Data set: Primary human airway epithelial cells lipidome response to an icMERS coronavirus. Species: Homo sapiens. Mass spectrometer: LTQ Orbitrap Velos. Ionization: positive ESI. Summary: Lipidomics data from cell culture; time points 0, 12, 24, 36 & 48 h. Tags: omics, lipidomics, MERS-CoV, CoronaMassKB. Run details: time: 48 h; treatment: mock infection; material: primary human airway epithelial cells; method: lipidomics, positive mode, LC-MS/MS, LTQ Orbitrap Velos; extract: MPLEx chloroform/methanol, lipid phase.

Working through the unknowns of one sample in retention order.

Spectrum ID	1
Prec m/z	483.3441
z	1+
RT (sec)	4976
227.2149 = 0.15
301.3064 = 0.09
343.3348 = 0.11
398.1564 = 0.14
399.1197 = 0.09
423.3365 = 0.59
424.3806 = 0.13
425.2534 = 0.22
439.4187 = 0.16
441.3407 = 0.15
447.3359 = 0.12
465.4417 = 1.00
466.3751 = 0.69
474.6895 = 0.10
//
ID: Tentative composition C29H48NaO4+. Another ion of the same compound would help confirm this.

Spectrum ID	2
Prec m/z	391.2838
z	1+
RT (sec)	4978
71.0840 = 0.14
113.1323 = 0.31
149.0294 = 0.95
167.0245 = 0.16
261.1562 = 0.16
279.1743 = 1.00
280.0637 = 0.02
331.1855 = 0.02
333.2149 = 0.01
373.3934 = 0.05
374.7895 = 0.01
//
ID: Ion formula C24H39O4+; adduct and structure open. Much of the strong signal is not assigned to this ion.

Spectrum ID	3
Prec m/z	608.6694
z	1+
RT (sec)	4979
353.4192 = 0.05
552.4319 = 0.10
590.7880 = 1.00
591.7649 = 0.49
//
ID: Reads as inorganic or metal-containing ion. Confidence 0.80.

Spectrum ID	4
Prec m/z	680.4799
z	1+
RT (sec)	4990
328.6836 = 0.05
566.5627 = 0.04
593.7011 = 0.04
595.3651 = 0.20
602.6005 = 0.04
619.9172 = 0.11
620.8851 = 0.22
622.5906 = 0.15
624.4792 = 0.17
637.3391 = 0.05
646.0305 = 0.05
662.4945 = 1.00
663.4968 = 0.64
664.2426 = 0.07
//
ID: Tentative composition C42H67NO4P+. Another ion of the same compound would help confirm this. Much of the strong signal is not assigned to this ion.

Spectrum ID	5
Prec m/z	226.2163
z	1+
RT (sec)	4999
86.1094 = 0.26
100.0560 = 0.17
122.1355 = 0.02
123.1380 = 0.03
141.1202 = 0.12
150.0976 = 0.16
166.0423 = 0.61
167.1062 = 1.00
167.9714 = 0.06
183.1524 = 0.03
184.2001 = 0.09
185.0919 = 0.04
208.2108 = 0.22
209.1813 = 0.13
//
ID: Tentative composition C14H28NO+. Much of the strong signal is not assigned to this ion.

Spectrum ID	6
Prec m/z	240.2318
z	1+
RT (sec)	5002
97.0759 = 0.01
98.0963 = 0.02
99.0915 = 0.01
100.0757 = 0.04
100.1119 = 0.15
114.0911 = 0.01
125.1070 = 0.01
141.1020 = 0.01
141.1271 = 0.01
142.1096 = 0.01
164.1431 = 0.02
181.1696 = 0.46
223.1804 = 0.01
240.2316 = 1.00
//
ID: Tentative composition C15H30NO+.

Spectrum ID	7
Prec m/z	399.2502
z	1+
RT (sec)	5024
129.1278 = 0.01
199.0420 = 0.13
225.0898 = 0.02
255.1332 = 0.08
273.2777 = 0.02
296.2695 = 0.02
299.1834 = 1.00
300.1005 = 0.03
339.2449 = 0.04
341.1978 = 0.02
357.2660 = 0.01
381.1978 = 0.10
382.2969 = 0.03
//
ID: Ion formula C18H40O7P+; adduct and structure open. This scan alone may not settle the call.

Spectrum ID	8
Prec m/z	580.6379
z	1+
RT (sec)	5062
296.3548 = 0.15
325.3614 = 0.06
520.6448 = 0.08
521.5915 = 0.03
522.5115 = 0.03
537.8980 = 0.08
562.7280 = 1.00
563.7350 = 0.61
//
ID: Reads as inorganic or metal-containing ion. Confidence 0.80.

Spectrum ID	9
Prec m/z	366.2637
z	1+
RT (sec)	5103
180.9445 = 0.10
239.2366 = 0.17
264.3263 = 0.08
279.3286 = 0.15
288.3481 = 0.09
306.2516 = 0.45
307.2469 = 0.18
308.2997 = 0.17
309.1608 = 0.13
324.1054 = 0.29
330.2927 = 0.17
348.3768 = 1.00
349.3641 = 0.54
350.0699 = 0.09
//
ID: Tentative composition C21H36NO4+. Much of the strong signal is not assigned to this ion.

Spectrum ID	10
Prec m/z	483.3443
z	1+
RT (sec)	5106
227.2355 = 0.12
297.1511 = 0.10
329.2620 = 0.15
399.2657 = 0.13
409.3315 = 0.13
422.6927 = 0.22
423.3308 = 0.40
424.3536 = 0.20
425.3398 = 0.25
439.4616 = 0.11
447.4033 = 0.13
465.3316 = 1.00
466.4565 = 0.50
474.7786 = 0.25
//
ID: Ion formula C29H48NaO4+; adduct and structure open. Another ion of the same compound would help confirm this.

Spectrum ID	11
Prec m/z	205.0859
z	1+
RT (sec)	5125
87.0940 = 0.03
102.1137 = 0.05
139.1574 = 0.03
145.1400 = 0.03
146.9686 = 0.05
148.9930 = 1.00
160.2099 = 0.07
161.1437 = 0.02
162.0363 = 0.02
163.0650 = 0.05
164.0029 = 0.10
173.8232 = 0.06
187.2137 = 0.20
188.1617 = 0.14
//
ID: Tentative composition C12H13O3+. This scan alone may not settle the call. Much of the strong signal is not assigned to this ion.

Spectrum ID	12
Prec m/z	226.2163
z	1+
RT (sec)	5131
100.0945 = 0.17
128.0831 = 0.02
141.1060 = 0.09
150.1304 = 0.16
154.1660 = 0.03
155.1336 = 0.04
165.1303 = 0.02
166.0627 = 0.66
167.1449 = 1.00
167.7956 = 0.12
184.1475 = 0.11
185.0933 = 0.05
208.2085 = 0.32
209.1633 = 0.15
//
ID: Tentative composition C14H28NO+. Much of the strong signal is not assigned to this ion.

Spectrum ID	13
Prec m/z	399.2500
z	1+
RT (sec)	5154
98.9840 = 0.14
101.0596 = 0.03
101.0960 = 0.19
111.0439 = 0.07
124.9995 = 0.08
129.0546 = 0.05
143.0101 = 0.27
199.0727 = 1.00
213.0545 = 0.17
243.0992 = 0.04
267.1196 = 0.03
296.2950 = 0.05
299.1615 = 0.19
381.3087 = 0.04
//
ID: [M+H]+ of C18H39O7P; probably Tri(butoxyethyl)phosphate, CCCCOCCOP(=O)(OCCOCCCC)OCCOCCCC or a near isomer. Likely class: Organic phosphoric acids and derivatives. Confidence 0.89.
Assigned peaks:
299.1615 = C12H28O6P+
243.0992 = C8H20O6P+
199.0727 = C6H16O5P+
143.0101 = C2H8O5P+
129.0546 = C6H9O3+
124.9995 = C2H6O4P+
111.0439 = C6H7O2+
101.0960 = C6H13O+
98.9840 = H4O4P+
Chance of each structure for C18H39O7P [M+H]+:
0.45 Tri(butoxyethyl)phosphate, CCCCOCCOP(=O)(OCCOCCCC)OCCOCCCC
0.55 other

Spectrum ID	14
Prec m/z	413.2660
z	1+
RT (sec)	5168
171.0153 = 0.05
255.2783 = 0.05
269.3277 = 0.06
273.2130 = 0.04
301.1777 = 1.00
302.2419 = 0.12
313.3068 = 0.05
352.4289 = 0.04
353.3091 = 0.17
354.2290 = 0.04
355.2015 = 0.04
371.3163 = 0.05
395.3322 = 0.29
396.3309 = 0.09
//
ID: Tentative composition C24H38NaO4+. Confidence 0.57.
Assigned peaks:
301.1777 = C17H26NaO3+

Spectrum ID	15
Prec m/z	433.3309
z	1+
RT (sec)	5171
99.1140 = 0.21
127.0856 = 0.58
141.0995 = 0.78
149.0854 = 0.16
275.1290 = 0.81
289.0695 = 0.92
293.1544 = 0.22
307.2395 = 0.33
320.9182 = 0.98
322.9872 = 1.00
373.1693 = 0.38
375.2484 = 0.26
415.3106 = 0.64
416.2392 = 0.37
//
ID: Ion formula C27H45O4+; adduct and structure open. This scan alone may not settle the call. Much of the strong signal is not assigned to this ion.

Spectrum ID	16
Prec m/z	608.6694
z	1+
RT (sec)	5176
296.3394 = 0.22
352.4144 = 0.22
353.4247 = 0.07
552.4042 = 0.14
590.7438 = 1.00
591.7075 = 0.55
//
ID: Reads as inorganic or metal-containing ion. Confidence 0.80.

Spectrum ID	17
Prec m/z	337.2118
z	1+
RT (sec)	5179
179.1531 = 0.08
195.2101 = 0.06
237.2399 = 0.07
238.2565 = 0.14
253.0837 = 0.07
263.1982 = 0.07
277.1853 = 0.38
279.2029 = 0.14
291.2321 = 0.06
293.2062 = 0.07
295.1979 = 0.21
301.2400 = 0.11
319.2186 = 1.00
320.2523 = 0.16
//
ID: Tentative composition C18H29N2O4+. Much of the strong signal is not assigned to this ion.

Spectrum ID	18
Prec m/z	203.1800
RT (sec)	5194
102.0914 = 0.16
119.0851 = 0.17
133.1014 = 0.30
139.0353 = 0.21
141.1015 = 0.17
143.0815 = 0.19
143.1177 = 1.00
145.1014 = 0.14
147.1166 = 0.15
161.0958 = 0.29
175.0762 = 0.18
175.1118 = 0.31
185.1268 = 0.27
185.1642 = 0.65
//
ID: Precursor loses C4H8 to 147.1166. Small ions: 147.1166 C11H15+, 145.1014 C11H13+, 133.1014 C10H13+, 119.0851 C9H11+.

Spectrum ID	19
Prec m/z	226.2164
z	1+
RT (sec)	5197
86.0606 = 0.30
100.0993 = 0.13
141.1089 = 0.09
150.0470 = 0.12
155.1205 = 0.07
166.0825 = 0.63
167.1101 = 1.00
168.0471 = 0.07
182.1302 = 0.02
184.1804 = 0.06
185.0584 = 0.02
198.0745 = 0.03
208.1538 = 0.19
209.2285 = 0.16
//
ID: Tentative composition C14H28NO+. Much of the strong signal is not assigned to this ion.

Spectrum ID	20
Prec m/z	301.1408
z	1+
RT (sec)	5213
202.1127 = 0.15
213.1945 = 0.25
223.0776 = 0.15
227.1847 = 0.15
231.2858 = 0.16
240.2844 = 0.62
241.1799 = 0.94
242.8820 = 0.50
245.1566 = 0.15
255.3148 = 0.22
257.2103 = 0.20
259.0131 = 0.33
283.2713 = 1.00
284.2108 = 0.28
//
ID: Tentative composition C16H22NaO4+. Much of the strong signal is not assigned to this ion.

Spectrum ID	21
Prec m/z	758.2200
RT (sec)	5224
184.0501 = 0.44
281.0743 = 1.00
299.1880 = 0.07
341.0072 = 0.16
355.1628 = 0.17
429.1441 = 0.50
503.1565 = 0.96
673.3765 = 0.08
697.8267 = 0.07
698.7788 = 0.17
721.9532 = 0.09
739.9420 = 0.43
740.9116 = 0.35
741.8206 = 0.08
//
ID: Reads as siloxane background ion. This scan alone may not settle the call. Confidence 0.93.

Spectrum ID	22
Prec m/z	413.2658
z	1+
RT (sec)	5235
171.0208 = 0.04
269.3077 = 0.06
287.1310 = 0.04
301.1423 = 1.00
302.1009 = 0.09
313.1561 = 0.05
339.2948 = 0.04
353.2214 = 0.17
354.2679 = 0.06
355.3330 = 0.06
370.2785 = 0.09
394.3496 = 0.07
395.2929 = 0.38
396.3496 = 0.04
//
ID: [M+Na]+ of C24H38O4; a weak lead is Diisooctyl phthalate, CC(C)CCCCCOC(=O)c1ccccc1C(=O)OCCCCCC(C)C or something close to it. Likely class: Benzene and substituted derivatives. Confidence 0.56.
Assigned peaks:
301.1423 = C16H22NaO4+
Chance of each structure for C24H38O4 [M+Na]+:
0.26 Dioctyl Phthalate, CCCCCCCCOC(=O)c1ccccc1C(=O)OCCCCCCCC
0.07 Diisooctyl phthalate, CC(C)CCCCCOC(=O)c1ccccc1C(=O)OCCCCCC(C)C
0.03 CCCCCCCCOC(=O)c1ccccc1C(=O)OCC(C)CC(C)(C)C
0.64 other

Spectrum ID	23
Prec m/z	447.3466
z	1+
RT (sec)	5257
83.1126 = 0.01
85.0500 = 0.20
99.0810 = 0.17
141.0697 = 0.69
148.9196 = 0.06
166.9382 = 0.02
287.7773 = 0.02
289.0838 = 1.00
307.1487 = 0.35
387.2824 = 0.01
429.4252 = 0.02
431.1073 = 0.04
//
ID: Tentative composition C28H47O4+. Much of the strong signal is not assigned to this ion.

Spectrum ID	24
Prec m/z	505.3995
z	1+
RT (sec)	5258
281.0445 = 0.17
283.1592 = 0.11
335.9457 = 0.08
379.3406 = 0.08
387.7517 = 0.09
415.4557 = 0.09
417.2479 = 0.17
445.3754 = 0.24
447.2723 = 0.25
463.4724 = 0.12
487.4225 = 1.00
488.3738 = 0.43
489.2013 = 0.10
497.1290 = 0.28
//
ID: Tentative composition C30H53N2O4+. Much of the strong signal is not assigned to this ion.

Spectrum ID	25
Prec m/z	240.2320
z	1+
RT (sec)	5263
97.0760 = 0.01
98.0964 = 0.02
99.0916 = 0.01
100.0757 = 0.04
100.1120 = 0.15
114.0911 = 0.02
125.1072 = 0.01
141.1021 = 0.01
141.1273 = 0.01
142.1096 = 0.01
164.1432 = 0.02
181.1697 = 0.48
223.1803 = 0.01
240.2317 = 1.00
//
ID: Tentative composition C15H30NO+.

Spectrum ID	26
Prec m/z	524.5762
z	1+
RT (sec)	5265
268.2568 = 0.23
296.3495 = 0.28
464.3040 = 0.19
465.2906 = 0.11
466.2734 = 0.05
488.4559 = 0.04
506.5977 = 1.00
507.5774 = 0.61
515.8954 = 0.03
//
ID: Reads as inorganic or metal-containing ion. Confidence 0.80.

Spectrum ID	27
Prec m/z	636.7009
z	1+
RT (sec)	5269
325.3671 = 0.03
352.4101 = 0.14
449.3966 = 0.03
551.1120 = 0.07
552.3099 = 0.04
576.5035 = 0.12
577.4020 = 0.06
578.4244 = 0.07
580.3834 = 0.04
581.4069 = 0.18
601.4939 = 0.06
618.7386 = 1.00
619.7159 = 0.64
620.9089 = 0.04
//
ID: Tentative composition C43H90NO+.

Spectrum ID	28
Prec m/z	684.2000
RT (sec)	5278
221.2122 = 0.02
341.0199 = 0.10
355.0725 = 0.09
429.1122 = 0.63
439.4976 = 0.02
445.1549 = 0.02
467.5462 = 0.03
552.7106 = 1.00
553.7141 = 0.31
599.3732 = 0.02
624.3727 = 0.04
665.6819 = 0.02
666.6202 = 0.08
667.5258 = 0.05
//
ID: Reads as siloxane background ion. This scan alone may not settle the call. Confidence 0.93.

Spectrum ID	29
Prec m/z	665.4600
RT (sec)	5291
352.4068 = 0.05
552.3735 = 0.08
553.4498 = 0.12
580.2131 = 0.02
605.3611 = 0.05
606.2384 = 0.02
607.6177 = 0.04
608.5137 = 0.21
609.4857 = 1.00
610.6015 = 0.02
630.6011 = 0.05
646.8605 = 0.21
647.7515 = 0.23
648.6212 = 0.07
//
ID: Tentative composition C42H64O4P+. What was isolated is the M+2 isotope of that ion.
